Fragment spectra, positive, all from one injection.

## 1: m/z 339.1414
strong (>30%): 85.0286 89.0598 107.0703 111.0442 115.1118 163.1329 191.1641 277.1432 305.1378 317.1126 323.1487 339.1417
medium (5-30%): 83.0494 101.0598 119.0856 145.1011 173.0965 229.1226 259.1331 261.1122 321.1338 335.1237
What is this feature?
Likely metal adduct ion. (p = 0.54). Elutes at 5.9 min.

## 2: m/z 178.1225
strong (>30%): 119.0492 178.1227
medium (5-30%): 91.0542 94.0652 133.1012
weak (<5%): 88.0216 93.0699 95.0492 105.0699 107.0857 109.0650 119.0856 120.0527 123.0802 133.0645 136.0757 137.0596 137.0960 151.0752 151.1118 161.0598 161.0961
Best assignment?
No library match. Formula: undetermined. Small ions: 133.1012 C10H13+, 119.0856 C9H11+, 105.0699 C8H9+, 94.0652 C6H8N+, 91.0542 C7H7+. Elutes at 5.9 min.

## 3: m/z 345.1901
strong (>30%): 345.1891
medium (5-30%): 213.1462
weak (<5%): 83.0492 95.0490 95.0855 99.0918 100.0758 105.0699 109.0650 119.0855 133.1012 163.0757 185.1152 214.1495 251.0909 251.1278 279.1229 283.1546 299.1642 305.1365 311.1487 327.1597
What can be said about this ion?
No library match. Formula: undetermined. Small ions: 133.1012 C10H13+, 119.0855 C9H11+, 105.0699 C8H9+, 99.0918 C5H11N2+, 95.0855 C7H11+. Elutes at 6.0 min.

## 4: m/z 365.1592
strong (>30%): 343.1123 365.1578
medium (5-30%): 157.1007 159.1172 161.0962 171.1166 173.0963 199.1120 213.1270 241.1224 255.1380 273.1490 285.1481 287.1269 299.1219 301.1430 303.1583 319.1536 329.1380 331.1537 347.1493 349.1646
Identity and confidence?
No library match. Formula: undetermined. Small ions: 171.1166 C13H15+, 159.1172 C12H15+. Elutes at 6.0 min.

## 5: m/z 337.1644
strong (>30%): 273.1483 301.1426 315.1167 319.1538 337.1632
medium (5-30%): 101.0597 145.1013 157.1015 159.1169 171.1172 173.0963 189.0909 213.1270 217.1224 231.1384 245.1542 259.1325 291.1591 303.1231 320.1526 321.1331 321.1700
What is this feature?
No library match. Formula: undetermined. Small ions: 171.1172 C13H15+, 159.1169 C12H15+, 157.1015 C12H13+, 145.1013 C11H13+. Elutes at 6.0 min.

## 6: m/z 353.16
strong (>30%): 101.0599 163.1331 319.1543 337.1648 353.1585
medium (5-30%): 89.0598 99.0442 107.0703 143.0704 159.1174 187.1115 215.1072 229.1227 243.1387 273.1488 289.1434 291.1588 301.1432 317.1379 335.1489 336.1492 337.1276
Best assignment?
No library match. Formula: undetermined. Small ions: 163.1331 C8H19O3+, 159.1174 C12H15+, 107.0703 C4H11O3+, 89.0598 C4H9O2+. Elutes at 6.0 min.

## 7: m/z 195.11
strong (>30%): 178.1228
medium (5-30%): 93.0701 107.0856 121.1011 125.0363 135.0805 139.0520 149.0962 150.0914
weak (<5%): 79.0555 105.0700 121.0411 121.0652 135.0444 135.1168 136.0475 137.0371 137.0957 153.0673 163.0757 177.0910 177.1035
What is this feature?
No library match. Formula: undetermined. Elutes at 6.0 min.

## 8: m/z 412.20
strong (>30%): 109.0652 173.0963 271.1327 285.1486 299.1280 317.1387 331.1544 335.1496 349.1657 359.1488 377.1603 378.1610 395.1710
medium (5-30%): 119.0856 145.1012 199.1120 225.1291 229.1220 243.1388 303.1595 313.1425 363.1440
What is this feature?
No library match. Formula: undetermined. Small ions: 145.1012 C11H13+, 119.0856 C9H11+. Elutes at 6.0 min.

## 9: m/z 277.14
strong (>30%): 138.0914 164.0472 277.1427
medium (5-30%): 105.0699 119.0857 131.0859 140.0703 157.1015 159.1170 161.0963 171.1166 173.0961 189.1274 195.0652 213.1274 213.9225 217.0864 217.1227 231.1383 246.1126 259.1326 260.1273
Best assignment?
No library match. Formula: undetermined. Small ions: 119.0857 C9H11+, 105.0699 C8H9+. Elutes at 6.0 min.

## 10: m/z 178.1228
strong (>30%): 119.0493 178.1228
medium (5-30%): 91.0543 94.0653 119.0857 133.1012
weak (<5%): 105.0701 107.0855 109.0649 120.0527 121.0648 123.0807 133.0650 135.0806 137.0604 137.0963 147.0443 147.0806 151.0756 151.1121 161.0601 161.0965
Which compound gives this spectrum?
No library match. Formula: undetermined. Small ions: 133.1012 C10H13+, 119.0857 C9H11+, 105.0701 C8H9+, 94.0653 C6H8N+, 91.0543 C7H7+. Elutes at 6.0 min.

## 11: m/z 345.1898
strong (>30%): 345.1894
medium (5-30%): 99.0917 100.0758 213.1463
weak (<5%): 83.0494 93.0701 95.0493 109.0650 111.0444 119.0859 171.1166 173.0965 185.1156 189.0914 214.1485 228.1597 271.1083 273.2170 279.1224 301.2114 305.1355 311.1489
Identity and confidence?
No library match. Formula: undetermined. Small ions: 171.1166 C13H15+, 119.0859 C9H11+, 99.0917 C5H11N2+, 93.0701 C7H9+. Elutes at 6.1 min.

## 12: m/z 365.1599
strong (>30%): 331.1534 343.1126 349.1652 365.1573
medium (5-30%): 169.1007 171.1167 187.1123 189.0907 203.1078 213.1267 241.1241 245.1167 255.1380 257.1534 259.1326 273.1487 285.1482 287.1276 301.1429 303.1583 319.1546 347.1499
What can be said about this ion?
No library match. Formula: undetermined. Small ions: 171.1167 C13H15+. Elutes at 6.1 min.

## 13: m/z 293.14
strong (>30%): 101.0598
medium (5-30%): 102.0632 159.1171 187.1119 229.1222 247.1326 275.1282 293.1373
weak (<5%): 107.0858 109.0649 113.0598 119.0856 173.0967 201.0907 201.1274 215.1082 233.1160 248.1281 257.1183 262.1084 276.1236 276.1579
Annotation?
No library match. Formula: undetermined. Small ions: 159.1171 C12H15+. Elutes at 6.1 min.

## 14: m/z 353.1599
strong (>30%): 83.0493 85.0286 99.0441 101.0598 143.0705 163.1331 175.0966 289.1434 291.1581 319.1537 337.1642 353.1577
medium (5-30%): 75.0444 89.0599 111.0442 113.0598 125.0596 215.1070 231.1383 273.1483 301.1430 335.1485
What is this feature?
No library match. Formula: undetermined. Small ions: 163.1331 C8H19O3+, 89.0599 C4H9O2+, 85.0286 C4H5O2+, 75.0444 C3H7O2+. Elutes at 6.1 min.

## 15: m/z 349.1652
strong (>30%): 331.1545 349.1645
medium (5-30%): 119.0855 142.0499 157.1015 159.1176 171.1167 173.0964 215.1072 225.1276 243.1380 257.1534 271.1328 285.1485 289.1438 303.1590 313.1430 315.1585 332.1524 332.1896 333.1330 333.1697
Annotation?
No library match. Formula: undetermined. Small ions: 171.1167 C13H15+, 159.1176 C12H15+, 157.1015 C12H13+, 142.0499 C6H8NO3+, 119.0855 C9H11+. Elutes at 6.1 min.

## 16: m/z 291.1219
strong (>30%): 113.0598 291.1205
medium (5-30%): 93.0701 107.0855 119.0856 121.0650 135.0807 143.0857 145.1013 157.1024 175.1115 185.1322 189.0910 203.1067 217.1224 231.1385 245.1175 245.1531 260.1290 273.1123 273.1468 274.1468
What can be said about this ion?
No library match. Formula: undetermined. Small ions: 157.1024 C12H13+, 145.1013 C11H13+, 143.0857 C11H11+, 119.0856 C9H11+, 107.0855 C8H11+, 93.0701 C7H9+. Elutes at 6.1 min.

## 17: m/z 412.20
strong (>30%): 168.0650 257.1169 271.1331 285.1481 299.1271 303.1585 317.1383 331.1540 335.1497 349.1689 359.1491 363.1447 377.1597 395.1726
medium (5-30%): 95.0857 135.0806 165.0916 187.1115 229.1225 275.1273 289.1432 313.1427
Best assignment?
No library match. Formula: undetermined. Small ions: 95.0857 C7H11+. Elutes at 6.1 min.

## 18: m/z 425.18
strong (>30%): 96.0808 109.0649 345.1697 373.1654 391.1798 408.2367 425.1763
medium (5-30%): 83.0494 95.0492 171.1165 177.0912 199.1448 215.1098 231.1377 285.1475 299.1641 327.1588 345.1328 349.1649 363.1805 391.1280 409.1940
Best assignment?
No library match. Formula: undetermined. Small ions: 96.0808 C6H10N+. Elutes at 6.1 min.

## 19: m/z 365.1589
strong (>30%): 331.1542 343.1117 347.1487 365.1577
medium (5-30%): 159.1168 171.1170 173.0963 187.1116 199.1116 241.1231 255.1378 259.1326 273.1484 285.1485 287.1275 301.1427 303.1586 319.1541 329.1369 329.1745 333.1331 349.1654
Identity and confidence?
Likely metal adduct ion. (p = 0.65). Elutes at 6.2 min.

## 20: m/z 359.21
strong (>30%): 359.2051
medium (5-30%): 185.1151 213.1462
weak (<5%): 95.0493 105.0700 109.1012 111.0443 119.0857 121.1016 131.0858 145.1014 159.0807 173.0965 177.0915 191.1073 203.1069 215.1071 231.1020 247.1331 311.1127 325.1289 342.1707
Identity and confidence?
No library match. Formula: undetermined. Small ions: 145.1014 C11H13+, 131.0858 C10H11+, 121.1016 C9H13+, 119.0857 C9H11+, 109.1012 C8H13+, 105.0700 C8H9+. Elutes at 6.2 min.

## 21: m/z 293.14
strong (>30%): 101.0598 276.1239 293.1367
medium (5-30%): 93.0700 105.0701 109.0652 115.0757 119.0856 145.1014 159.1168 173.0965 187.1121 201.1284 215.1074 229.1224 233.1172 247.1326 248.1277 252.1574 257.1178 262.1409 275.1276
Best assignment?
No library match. Formula: undetermined. Small ions: 159.1168 C12H15+, 145.1014 C11H13+, 119.0856 C9H11+, 105.0701 C8H9+, 93.0700 C7H9+. Elutes at 6.2 min.

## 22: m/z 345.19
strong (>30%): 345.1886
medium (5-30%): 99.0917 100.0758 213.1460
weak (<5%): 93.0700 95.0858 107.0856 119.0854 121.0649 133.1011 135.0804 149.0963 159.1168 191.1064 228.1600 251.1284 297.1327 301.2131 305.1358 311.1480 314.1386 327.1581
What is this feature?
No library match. Formula: undetermined. Small ions: 159.1168 C12H15+, 133.1011 C10H13+, 119.0854 C9H11+, 107.0856 C8H11+, 99.0917 C5H11N2+, 95.0858 C7H11+, 93.0700 C7H9+. Elutes at 6.3 min.

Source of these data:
Source given for the study: environmental samples
Mass spectrometer: Q Exactive
Preparation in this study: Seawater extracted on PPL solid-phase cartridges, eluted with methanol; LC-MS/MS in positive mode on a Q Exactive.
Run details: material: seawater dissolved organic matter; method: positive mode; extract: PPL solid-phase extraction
Title: Marine DOM Hawaii K-Bay Survey
